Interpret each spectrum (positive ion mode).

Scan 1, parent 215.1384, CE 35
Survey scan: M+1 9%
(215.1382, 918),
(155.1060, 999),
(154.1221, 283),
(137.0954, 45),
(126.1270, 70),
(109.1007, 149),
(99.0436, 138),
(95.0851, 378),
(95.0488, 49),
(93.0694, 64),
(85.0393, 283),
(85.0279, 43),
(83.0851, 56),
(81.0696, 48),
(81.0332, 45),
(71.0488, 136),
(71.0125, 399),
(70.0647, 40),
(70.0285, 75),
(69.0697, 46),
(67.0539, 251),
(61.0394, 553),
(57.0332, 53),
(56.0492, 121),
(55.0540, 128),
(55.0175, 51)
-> Tentatively Dethiobiotin, CC1NC(=O)NC1CCCCCC(=O)O (C10H18N2O3, [M+H]+). (p = 0.58). tR 3.5 min.
Annotated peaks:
215.1382 C10H19N2O3+ precursor
155.1060 C9H15O2+
154.1221 C9H16NO+
137.0954 C9H13O+
126.1270 C8H16N+
109.1007 C8H13+
99.0436 C5H7O2+
95.0851 C7H11+
95.0488 C6H7O+
93.0694 C7H9+
85.0393 C3H5N2O+
85.0279 C4H5O2+
83.0851 C6H11+
81.0696 C6H9+
81.0332 C5H5O+
71.0488 C4H7O+
71.0125 C3H3O2+
70.0647 C4H8N+
70.0285 C3H4NO+
69.0697 C5H9+
67.0539 C5H7+
57.0332 C3H5O+
56.0492 C3H6N+
55.0540 C4H7+
55.0175 C3H3O+
Candidates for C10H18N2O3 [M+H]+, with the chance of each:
Dethiobiotin, CC1NC(=O)NC1CCCCCC(=O)O, p=0.58
not listed, p=0.42

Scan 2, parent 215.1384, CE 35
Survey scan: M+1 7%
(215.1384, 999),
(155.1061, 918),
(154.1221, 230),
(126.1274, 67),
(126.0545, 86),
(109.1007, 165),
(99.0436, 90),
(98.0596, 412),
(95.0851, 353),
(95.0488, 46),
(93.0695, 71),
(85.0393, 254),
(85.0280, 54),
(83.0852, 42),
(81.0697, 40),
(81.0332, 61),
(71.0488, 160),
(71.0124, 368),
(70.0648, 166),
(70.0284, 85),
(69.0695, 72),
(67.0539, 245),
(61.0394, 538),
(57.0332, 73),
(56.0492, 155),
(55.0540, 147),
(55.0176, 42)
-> Tentatively Dethiobiotin, CC1NC(=O)NC1CCCCCC(=O)O (C10H18N2O3, [M+H]+). (p = 0.58). tR 3.6 min.
Annotated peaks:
215.1384 C10H19N2O3+ precursor
155.1061 C9H15O2+
154.1221 C9H16NO+
126.1274 C8H16N+
126.0545 C6H8NO2+
109.1007 C8H13+
99.0436 C5H7O2+
98.0596 C5H8NO+
95.0851 C7H11+
95.0488 C6H7O+
93.0695 C7H9+
85.0393 C3H5N2O+
85.0280 C4H5O2+
83.0852 C6H11+
81.0697 C6H9+
81.0332 C5H5O+
71.0488 C4H7O+
71.0124 C3H3O2+
70.0648 C4H8N+
70.0284 C3H4NO+
69.0695 C5H9+
67.0539 C5H7+
57.0332 C3H5O+
56.0492 C3H6N+
55.0540 C4H7+
55.0176 C3H3O+
Candidates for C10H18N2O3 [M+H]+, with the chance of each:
Dethiobiotin, CC1NC(=O)NC1CCCCCC(=O)O, p=0.58
not listed, p=0.42

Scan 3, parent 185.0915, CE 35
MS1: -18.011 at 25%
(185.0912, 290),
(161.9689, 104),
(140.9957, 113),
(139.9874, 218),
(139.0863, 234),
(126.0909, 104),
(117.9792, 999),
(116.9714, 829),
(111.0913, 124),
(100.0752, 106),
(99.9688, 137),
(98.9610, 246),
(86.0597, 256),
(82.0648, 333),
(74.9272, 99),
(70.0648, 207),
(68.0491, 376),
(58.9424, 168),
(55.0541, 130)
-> Best ion formula, uncertain: C8H13N2O3+. Some main peaks are unassigned, so the spectrum may be mixed. tR 3.6 min.

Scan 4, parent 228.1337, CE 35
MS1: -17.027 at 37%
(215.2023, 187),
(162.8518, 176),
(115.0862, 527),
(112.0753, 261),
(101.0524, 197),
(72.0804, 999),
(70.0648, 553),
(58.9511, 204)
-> Best ion formula, uncertain: C10H18N3O3+. A better scan would help confirm this. (p = 0.83). tR 3.6 min.
Annotated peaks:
115.0862 C5H11N2O+
112.0753 C6H10NO+
72.0804 C4H10N+
70.0648 C4H8N+

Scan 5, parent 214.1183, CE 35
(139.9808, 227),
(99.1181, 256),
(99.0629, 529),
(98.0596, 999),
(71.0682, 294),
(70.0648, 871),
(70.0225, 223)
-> Best ion formula, uncertain: C9H16N3O3+. Likely class: Carboxylic acids and derivatives. Possibly formed in the source. (p = 0.59) The spectrum may be mixed. tR 3.5 min.
Annotated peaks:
98.0596 C5H8NO+
70.0648 C4H8N+

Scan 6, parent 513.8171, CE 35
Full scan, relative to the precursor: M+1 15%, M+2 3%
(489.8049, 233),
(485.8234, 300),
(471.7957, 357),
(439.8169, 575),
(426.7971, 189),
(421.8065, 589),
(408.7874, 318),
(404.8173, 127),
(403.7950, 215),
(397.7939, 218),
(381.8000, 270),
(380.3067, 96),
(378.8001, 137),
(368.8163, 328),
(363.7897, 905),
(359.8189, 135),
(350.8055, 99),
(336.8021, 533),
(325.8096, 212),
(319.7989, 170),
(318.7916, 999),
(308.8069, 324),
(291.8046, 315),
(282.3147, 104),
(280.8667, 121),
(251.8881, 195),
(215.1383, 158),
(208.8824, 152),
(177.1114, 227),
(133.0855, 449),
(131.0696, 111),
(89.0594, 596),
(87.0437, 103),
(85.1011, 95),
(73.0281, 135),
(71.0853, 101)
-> Likely inorganic or metal-containing ion. (p = 0.80). tR 3.6 min.

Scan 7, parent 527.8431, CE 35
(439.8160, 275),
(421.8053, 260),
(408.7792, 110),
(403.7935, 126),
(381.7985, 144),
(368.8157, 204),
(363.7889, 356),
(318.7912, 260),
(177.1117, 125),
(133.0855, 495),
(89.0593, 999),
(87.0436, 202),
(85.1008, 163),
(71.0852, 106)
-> No confident match or formula. The spectrum may be mixed. tR 3.6 min.

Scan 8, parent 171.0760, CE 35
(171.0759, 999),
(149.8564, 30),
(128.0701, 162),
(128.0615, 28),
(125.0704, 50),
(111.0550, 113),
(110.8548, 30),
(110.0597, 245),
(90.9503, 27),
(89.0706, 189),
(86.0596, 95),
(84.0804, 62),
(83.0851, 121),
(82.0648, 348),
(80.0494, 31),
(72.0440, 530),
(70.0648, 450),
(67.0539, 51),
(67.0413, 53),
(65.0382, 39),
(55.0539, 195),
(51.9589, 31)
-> C7H11N2O3+; most likely C7H10N2O3 as [M+H]+. No structure assigned. (p = 0.86) The spectrum may be mixed. tR 3.6 min.
Annotated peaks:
171.0759 C7H11N2O3+ precursor
128.0701 C6H10NO2+
125.0704 C6H9N2O+
111.0550 C5H7N2O+
110.0597 C6H8NO+
89.0706 C3H9N2O+
86.0596 C4H8NO+
84.0804 C5H10N+
83.0851 C6H11+
82.0648 C5H8N+
80.0494 C5H6N+
72.0440 C3H6NO+
70.0648 C4H8N+
67.0539 C5H7+
65.0382 C5H5+
55.0539 C4H7+
Candidates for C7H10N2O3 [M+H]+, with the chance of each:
CC1=C(C(=O)O)C(C)NC(=O)N1, p=0.49
5-cyclopropyl-2-oxoimidazolidine-4-carboxylic acid, O=C1NC(C(=O)O)C(C2CC2)N1, p=0.04
not listed, p=0.47

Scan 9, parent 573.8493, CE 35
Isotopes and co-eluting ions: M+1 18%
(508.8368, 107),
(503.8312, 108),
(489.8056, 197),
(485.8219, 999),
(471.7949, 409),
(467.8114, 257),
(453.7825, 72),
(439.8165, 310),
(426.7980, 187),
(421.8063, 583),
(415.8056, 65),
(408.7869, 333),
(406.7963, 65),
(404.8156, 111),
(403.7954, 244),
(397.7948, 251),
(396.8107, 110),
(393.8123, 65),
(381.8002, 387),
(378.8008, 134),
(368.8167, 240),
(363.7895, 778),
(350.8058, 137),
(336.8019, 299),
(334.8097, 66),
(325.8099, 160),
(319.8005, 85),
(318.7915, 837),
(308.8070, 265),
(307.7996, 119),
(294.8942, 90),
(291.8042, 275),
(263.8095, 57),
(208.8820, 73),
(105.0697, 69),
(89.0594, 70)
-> Likely inorganic or metal-containing ion. (p = 0.80). tR 3.6 min.

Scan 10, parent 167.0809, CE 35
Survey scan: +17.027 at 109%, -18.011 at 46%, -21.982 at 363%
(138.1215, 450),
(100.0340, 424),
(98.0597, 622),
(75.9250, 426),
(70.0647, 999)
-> C8H11N2O2+; most likely C8H10N2O2 as [M+H]+. No structure assigned. (p = 0.80). tR 3.5 min.
Annotated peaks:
98.0597 C5H8NO+
70.0647 C4H8N+

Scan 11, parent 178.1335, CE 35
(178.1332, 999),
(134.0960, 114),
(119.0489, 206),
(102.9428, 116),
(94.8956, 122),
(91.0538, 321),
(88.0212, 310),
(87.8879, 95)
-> Tentatively Bethanidine, CN=C(NC)NCc1ccccc1 or a related isomer (C10H15N3, [M+H]+). The spectrum may be mixed. tR 3.5 min.

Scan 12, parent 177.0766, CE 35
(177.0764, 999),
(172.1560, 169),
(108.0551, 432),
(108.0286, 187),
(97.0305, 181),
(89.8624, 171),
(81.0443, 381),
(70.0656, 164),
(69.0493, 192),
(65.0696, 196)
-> Best ion formula, uncertain: C8H9N4O+. tR 3.5 min.

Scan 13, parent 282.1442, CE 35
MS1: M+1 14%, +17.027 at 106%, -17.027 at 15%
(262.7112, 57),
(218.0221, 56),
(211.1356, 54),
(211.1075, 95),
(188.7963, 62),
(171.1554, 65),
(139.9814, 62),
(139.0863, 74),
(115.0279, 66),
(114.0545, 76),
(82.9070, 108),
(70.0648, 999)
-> Best ion formula, uncertain: C13H20N3O4+. (p = 0.76). tR 3.6 min.
Annotated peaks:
211.1075 C10H15N2O3+
139.0863 C7H11N2O+
114.0545 C5H8NO2+
70.0648 C4H8N+

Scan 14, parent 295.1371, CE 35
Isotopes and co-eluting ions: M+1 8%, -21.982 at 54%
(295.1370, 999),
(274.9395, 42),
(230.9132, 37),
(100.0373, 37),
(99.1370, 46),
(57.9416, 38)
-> Composition C11H20N4NaO4+; not identified further. Another ion of the same compound would help confirm this. tR 3.6 min.

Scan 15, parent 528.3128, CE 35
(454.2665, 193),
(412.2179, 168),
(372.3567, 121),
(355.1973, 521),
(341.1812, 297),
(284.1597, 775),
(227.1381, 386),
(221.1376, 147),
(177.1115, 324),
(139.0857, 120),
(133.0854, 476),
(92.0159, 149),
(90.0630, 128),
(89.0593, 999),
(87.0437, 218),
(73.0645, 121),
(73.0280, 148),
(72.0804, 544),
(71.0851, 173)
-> Unassigned. The spectrum may be mixed. tR 3.6 min.

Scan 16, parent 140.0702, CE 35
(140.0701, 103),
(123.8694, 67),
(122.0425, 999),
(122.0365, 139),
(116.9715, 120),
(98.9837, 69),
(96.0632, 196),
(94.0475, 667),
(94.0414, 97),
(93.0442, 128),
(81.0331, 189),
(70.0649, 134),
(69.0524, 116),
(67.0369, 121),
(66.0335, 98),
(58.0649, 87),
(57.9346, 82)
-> Best ion formula, uncertain: C7H10NO2+. Some main peaks are unassigned, so the spectrum may be mixed. The spectrum may be mixed. tR 3.5 min.

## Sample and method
Species: Homo sapiens
MS platform: Obitrap ID-X Tribrid
Method: HILIC, positive ESI, metabolomics
Time: 2-10 days (fresh, pre-placement)
Material: tibial bone
Clinical group: deceased body donor
Decomposition stage: Fresh
Project: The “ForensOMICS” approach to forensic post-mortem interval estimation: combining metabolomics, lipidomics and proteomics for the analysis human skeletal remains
